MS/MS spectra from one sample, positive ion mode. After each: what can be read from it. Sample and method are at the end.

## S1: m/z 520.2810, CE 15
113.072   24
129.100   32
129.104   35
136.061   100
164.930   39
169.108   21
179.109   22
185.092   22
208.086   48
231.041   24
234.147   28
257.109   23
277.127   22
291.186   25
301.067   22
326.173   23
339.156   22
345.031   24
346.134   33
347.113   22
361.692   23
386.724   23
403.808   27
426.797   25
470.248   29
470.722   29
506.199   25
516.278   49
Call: Fragments with one fitting formula: 129.104 C6H13N2O+, 113.072 C5H9N2O+. The spectrum may be mixed. tR 6.2 min.

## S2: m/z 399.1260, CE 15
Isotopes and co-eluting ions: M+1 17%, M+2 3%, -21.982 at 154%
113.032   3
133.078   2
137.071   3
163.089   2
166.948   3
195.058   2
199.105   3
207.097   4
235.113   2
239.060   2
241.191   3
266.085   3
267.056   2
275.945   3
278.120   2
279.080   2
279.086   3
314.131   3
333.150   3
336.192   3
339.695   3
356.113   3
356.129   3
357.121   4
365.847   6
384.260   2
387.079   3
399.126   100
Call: Ion formula probably C17H20N4NaO6+. This scan alone may not settle the call. tR 6.7 min.

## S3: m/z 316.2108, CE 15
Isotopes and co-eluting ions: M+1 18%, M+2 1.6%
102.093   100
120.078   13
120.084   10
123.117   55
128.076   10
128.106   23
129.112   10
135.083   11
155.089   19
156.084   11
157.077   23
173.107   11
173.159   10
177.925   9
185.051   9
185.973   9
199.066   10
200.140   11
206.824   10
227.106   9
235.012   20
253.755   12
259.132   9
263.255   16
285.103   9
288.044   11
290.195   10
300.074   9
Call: Composition C16H30NO5+; not identified further. This scan alone may not settle the call. Much of the strong signal is not assigned to this ion. tR 6.2 min.

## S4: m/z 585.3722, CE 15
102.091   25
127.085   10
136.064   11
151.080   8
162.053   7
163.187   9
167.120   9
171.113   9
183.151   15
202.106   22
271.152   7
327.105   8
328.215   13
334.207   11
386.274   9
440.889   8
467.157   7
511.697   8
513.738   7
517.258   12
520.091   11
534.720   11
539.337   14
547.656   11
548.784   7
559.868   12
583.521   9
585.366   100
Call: Losses from the precursor: C2H6O to 539.337. The spectrum may be mixed. tR 6.3 min.

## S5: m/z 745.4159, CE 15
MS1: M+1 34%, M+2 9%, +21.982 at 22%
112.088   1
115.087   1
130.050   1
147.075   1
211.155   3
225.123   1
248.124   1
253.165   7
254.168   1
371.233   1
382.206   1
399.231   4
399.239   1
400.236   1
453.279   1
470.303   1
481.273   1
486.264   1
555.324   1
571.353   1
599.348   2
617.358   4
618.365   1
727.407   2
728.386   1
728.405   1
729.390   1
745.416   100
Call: Formula candidates: C31H57N10O11+ (score 0.17, explains 100%). Losses from the precursor: H2O to 727.407. Fragments with one fitting formula: 130.050 C5H8NO3+, 115.087 C5H11N2O+. tR 6.9 min.

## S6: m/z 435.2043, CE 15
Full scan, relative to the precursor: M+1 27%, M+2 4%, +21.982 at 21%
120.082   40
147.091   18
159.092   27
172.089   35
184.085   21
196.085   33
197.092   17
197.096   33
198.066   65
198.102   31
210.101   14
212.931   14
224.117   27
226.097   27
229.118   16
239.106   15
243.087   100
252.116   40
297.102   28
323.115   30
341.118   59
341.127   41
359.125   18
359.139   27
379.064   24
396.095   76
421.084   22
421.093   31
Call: Fragments with one fitting formula: 159.092 C10H11N2+, 120.082 C8H10N+. tR 6.2 min.

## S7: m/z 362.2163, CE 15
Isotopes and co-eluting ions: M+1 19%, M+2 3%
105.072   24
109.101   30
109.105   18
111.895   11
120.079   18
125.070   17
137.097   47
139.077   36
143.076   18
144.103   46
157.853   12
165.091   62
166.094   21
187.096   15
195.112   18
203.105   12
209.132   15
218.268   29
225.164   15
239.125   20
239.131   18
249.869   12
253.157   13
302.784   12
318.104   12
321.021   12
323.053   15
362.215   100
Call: Fragments with one fitting formula: 144.103 C7H14NO2+, 137.097 C9H13O+, 109.101 C8H13+. tR 6.3 min.

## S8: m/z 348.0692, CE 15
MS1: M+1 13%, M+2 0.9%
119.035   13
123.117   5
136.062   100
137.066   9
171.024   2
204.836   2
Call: [M+H]+ of C10H14N5O7P; probably adenosine 5'-monophosphate, Nc1ncnc2c1ncn2C1OC(COP(=O)(O)O)C(O)C1O or a near isomer. tR 6.0 min.
Ranked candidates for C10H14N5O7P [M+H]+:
adenosine 5'-monophosphate, Nc1ncnc2c1ncn2C1OC(COP(=O)(O)O)C(O)C1O: 28%
3'-AMP, Nc1ncnc2c1ncn2C1OC(CO)C(OP(=O)(O)O)C1O: 5%
2'-Adenylic acid, Nc1ncnc2c1ncn2C1OC(CO)C(O)C1OP(=O)(O)O: 4%
other: 63%

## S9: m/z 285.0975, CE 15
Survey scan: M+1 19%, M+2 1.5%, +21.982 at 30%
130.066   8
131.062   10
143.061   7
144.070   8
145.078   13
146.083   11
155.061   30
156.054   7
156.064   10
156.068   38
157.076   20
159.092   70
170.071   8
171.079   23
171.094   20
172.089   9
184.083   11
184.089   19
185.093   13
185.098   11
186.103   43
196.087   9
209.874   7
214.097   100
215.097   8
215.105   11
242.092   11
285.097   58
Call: Formula candidates: C14H13N4O3+ (score 0.54, explains 84%). If right, neutral C14H12N4O3, [M+H]+. Fragments with one fitting formula: 157.076 C10H9N2+, 143.061 C9H7N2+, 130.066 C9H8N+. tR 6.3 min.

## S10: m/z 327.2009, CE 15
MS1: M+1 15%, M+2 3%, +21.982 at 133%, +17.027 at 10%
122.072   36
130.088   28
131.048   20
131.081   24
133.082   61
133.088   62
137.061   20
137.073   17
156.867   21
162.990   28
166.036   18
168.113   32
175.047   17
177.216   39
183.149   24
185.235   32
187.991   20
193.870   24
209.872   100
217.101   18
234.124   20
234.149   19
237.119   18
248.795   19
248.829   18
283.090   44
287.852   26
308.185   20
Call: Ion formula probably C14H31O8+. This scan alone may not settle the call. Much of the strong signal is not assigned to this ion. tR 6.4 min.

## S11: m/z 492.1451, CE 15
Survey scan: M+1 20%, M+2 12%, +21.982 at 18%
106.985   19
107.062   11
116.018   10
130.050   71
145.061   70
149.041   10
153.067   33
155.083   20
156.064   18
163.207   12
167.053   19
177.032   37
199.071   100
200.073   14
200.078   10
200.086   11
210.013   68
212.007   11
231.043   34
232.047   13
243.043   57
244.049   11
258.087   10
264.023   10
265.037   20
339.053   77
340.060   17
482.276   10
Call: Fragments with one fitting formula: 130.050 C5H8NO3+. tR 6.8 min.

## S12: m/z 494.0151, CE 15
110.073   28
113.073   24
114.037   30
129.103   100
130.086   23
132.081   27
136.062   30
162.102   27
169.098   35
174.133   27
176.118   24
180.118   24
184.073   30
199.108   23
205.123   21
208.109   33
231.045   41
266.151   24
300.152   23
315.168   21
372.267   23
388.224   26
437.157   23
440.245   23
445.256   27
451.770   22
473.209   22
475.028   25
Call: Fragments with one fitting formula: 132.081 C9H10N+. The spectrum may be mixed. tR 5.9 min.

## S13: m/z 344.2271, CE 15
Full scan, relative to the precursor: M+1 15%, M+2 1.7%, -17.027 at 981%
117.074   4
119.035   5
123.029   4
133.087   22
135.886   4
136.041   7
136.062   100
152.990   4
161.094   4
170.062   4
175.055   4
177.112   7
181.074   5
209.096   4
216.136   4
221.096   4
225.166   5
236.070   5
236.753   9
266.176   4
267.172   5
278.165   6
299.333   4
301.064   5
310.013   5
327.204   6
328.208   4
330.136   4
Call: Ion formula probably C14H34NO8+. This scan alone may not settle the call. tR 6.5 min.

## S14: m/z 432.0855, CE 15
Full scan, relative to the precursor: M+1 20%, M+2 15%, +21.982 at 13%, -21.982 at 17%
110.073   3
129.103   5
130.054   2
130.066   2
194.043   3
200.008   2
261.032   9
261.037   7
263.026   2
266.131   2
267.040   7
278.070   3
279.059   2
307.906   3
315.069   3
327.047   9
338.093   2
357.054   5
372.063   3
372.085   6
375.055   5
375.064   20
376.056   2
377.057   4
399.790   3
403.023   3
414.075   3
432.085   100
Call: C14H23N3NaO7S2+; most likely C14H23N3O7S2 as [M+Na]+. No structure assigned. This scan alone may not settle the call. tR 5.9 min.
Ranked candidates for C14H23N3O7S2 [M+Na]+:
CCSSCC(NC(=O)CCC(NC(C)=O)C(=O)O)C(=O)NCC(=O)O (in silico): 16%
other: 84%

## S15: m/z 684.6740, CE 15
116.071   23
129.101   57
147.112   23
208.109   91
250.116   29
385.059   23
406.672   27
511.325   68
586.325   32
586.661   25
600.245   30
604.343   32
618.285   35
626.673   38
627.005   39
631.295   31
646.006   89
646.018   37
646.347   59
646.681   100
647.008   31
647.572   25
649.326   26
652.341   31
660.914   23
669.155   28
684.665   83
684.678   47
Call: Fragments with one fitting formula: 116.071 C5H10NO2+. The spectrum may be mixed. tR 6.1 min.

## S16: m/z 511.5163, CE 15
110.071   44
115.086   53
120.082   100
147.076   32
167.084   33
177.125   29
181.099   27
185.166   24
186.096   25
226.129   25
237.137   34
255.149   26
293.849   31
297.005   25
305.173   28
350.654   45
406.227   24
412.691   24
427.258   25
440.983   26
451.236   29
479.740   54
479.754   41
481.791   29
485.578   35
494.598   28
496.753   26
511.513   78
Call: Fragments with one fitting formula: 147.076 C5H11N2O3+, 120.082 C8H10N+, 115.086 C5H11N2O+. The spectrum may be mixed. tR 5.9 min.

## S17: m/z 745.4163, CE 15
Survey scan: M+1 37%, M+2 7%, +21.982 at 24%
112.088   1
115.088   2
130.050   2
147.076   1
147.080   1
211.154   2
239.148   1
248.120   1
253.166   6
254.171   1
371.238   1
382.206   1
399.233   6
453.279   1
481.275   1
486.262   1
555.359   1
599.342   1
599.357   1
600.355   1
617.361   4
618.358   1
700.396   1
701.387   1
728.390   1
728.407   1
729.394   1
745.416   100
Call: C31H57N10O11+; most likely C31H56N10O11 as [M+H]+. No structure assigned. tR 6.5 min.

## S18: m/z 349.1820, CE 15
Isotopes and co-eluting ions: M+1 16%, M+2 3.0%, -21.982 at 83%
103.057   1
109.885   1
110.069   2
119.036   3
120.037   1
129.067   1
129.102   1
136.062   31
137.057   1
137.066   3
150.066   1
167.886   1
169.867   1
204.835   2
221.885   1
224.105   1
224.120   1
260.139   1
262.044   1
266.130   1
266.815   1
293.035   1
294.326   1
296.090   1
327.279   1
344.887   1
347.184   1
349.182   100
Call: Not annotated. tR 6.1 min.

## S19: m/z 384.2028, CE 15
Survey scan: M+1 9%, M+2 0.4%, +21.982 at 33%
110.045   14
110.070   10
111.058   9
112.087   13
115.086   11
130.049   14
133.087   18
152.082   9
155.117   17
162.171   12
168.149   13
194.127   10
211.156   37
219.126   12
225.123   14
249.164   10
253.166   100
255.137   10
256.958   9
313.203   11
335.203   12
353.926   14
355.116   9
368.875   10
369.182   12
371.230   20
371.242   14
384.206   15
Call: Fragments with one fitting formula: 162.171 C6H20N5+, 133.087 C6H13O3+. tR 6.9 min.

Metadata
MS platform: Waters SYNAPT G2-S
